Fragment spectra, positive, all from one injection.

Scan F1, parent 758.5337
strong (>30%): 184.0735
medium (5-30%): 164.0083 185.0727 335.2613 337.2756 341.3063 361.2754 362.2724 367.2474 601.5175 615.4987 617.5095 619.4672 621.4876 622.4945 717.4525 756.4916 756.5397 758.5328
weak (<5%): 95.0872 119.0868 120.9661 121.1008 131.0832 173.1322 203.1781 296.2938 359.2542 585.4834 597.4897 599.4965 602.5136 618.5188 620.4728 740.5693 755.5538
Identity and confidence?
Best ion formula, uncertain: C41H77NO9P+. Retention time: 10.2 min.

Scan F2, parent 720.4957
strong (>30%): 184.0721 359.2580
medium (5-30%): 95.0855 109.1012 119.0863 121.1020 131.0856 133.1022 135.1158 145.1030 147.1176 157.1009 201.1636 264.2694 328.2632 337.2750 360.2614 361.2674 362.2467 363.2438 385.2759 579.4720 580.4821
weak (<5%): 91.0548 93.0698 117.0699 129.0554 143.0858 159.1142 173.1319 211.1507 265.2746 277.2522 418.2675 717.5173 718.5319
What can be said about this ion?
The ion is C41H71NO7P+. Retention time: 10.3 min.

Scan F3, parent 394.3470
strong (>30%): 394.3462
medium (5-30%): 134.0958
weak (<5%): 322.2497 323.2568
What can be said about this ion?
Best ion formula, uncertain: C28H44N+. The call may need more than this one scan. Retention time: 10.4 min.

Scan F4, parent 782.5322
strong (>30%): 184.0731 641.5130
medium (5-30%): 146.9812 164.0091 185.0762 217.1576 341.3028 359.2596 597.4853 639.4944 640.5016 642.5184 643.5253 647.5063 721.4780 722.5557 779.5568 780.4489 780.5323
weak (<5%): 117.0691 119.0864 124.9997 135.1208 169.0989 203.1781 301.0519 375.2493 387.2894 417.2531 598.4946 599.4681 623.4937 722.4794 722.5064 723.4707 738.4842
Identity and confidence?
Best ion formula, uncertain: C43H77NO9P+. Retention time: 10.4 min.

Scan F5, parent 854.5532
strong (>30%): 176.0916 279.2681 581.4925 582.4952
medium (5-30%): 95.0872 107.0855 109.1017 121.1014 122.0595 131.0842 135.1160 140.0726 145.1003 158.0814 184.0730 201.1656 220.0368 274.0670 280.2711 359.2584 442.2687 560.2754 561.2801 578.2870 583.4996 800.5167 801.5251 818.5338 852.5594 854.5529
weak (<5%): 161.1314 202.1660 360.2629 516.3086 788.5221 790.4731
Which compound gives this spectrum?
Fragments with one fitting formula: 158.0814 C7H12NO3+, 121.1014 C9H13+, 109.1017 C8H13+, 107.0855 C8H11+. No formula scored well. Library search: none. Retention time: 10.5 min.

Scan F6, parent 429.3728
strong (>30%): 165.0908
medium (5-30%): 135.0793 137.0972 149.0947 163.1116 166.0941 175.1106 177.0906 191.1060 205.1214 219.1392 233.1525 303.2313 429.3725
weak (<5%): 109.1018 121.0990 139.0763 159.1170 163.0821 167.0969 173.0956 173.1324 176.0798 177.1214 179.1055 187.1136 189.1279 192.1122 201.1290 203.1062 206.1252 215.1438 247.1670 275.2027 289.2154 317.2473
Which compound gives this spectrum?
The ion is C29H49O2+. This scan alone may not settle the call. Retention time: 10.5 min.
Ranked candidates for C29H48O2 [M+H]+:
  Cc1c(C)c2c(c(C)c1O)CCC(C)(C=CCC(C)CCCC(C)CCCC(C)C)O2 0.23
  something else 0.77

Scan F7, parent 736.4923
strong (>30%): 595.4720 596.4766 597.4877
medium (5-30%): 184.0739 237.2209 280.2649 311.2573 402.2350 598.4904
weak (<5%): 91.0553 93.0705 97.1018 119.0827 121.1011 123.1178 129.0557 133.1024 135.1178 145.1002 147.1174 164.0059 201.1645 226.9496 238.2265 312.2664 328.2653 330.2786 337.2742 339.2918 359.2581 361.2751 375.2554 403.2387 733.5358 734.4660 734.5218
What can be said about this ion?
The ion is C41H71NO8P+. Retention time: 10.5 min.

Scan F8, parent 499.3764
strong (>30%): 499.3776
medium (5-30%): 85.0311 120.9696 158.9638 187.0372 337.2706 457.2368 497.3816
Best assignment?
Likely formula C30H52O4 ([M+Na]+, ion C30H52NaO4+). Retention time: 10.6 min.

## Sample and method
Source given for the study: food metagenome
Acquired on: maXis
Sample metadata: method: C18 reversed-phase UHPLC, maXis Impact, positive mode; material: beef; extract: ethanol
Study: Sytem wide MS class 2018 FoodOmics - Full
